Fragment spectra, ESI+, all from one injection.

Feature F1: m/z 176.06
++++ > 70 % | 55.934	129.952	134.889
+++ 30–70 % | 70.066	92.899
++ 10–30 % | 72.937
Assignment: Likely inorganic or metal-containing ion. This scan alone may not settle the call. Estimated probability 0.78. RT 2.5 min.

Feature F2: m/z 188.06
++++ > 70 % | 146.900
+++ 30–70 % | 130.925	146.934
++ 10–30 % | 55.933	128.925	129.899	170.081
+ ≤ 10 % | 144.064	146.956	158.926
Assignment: Likely inorganic or metal-containing ion. This scan alone may not settle the call. Estimated probability 0.78. RT 2.5 min.

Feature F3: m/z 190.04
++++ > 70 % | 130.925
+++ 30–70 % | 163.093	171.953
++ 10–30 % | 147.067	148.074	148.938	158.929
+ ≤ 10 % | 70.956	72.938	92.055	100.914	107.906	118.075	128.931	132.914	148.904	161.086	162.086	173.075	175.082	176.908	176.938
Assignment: Likely inorganic or metal-containing ion. Estimated probability 0.80. RT 2.5 min.

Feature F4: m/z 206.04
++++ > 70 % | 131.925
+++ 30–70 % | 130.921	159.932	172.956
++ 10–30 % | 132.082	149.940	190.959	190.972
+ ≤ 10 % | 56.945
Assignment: Likely inorganic or metal-containing ion. Estimated probability 0.80. RT 2.5 min.

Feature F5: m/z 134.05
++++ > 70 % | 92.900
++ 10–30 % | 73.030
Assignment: Likely inorganic or metal-containing ion. This scan alone may not settle the call. Estimated probability 0.78. RT 2.5 min.

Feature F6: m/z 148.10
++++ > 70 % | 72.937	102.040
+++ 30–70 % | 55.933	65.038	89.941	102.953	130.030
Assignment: Likely inorganic or metal-containing ion. This scan alone may not settle the call. Estimated probability 0.78. RT 2.5 min.

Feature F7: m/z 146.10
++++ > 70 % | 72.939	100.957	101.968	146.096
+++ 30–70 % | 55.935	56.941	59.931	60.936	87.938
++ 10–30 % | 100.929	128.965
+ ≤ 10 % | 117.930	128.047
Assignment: Likely inorganic or metal-containing ion. Estimated probability 0.80. RT 2.5 min.

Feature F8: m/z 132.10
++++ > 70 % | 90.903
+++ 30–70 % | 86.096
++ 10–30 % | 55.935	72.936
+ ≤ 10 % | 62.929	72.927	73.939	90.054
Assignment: By mass alone: 86.096 C5H12N+. Commonly read as 86.096 (leucine or isoleucine immonium), though other structures fit. The spectrum may be mixed. RT 2.5 min.

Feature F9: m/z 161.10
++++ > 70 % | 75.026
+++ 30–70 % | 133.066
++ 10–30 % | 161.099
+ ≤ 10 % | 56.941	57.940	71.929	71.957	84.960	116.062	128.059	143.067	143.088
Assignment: Likely inorganic or metal-containing ion. This scan alone may not settle the call. Estimated probability 0.78. RT 2.5 min.

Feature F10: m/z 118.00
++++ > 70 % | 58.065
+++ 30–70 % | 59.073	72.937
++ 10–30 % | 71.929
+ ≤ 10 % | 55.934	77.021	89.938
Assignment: Likely inorganic or metal-containing ion. Estimated probability 0.80. RT 2.5 min.

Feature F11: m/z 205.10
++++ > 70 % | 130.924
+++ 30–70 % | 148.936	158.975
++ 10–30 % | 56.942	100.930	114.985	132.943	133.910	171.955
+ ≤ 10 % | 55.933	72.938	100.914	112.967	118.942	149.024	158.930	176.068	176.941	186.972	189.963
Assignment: Likely inorganic or metal-containing ion. Estimated probability 0.80. RT 2.5 min.

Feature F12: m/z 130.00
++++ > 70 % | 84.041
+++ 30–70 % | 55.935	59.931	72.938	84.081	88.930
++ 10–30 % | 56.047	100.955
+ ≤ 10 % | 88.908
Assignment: Likely inorganic or metal-containing ion. This scan alone may not settle the call. Estimated probability 0.78. RT 2.5 min.

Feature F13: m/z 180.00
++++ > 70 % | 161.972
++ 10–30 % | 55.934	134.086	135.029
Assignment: Likely inorganic or metal-containing ion. This scan alone may not settle the call. Estimated probability 0.78. RT 2.5 min.

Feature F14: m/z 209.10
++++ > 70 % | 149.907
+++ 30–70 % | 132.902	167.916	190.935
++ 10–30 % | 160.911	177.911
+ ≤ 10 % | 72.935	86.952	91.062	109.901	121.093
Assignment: Likely inorganic or metal-containing ion. Estimated probability 0.80. The spectrum may be mixed. RT 2.5 min.

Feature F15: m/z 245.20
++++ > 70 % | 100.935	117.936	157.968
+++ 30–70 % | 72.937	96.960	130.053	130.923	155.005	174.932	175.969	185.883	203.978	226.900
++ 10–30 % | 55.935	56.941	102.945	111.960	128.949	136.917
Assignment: Likely inorganic or metal-containing ion. This scan alone may not settle the call. Estimated probability 0.78. RT 2.5 min.

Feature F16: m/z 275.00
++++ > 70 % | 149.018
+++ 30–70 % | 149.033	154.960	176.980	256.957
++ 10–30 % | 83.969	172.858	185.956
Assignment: Likely inorganic or metal-containing ion. This scan alone may not settle the call. Estimated probability 0.78. RT 2.5 min.

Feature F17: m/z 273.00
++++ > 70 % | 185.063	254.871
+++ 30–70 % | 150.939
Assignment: Likely inorganic or metal-containing ion. This scan alone may not settle the call. Estimated probability 0.78. RT 2.5 min.

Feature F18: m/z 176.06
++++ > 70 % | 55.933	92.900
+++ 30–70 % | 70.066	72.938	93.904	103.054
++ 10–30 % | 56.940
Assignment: Likely inorganic or metal-containing ion. This scan alone may not settle the call. Estimated probability 0.78. RT 2.5 min.

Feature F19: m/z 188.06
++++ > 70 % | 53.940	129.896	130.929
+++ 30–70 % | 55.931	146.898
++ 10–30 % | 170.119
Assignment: Likely inorganic or metal-containing ion. This scan alone may not settle the call. Estimated probability 0.78. RT 2.5 min.

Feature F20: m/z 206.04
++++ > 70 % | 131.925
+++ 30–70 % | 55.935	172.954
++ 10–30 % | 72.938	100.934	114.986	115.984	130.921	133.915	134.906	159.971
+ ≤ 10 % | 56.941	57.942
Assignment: Likely inorganic or metal-containing ion. This scan alone may not settle the call. Estimated probability 0.78. RT 2.5 min.

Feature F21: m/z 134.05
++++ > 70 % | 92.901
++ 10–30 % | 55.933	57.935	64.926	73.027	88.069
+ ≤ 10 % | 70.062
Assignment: Likely inorganic or metal-containing ion. This scan alone may not settle the call. Estimated probability 0.78. RT 2.5 min.

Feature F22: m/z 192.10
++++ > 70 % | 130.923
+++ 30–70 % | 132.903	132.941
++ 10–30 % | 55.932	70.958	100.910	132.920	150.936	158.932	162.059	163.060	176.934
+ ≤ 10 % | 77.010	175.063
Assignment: Likely inorganic or metal-containing ion. Estimated probability 0.80. The spectrum may be mixed. RT 2.5 min.

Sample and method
Species: Mus musculus
Instrument: ABI Sciex 5600 TripleTOF
Sample metadata: genotype: Ahr heterozygous (Ahr+/-); material: serum; treatment: none (chow diet); chromatography: Reversed phase; ACQUITY UPLC BEH C18 (100 x 2.1mm,1.7um)
Title: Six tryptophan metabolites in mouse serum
